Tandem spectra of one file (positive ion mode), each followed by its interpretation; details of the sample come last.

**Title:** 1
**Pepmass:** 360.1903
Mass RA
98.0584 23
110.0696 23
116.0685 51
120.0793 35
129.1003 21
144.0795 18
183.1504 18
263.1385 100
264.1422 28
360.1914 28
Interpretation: Likely formula C19H25N3O4 ([M+H]+, ion C19H26N3O4+). A better scan would help confirm this. (p = 0.71). It comes off at 311 s.
Ranked candidates for C19H25N3O4 [M+H]+: Pro-Pro-Phe, O=C(O)C(Cc1ccccc1)NC(=O)C1CCCN1C(=O)C1CCCN1 0.25 | Pro-Phe-Pro, O=C(NC(Cc1ccccc1)C(=O)N1CCCC1C(=O)O)C1CCCN1 0.06 | Phe-Pro-Pro, NC(Cc1ccccc1)C(=O)N1CCCC1C(=O)N1CCCC1C(=O)O 0.04 | other 0.65
Peaks: m/z 98.0584 C5H8NO+ | m/z 110.0696 C5H8N3+ | m/z 120.0793 C8H10N+ | m/z 129.1003 C6H13N2O+ | m/z 144.0795 C10H10N+ | m/z 263.1385 C17H17N3+• | m/z 360.1914 C19H26N3O4+ precursor

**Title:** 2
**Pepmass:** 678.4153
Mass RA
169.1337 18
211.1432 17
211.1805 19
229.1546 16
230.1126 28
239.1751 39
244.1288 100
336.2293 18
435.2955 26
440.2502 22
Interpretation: Not annotated. It comes off at 318 s.

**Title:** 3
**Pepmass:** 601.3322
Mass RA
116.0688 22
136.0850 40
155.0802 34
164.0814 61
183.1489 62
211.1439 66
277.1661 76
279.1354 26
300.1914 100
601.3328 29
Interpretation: Likely formula C30H44N6O7 ([M+H]+, ion C30H45N6O7+). Class: Polypeptides. A better scan would help confirm this. (p = 0.90). It comes off at 317 s.
Peaks: m/z 116.0688 C5H10NO2+ | m/z 136.0850 C7H10N3+ | m/z 155.0802 C7H11N2O2+ | m/z 164.0814 C10H12O2+• | m/z 277.1661 C19H21N2+ | m/z 279.1354 C19H19O2+ | m/z 601.3328 C30H45N6O7+ precursor

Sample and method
Organism: Xenorhabdus
Acquired on: impact
Preparation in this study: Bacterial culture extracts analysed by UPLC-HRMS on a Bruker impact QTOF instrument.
Project: Xenorhabdus Photorhabdus GoetheUni
Keywords: Xenorhabdus, Photorhabus
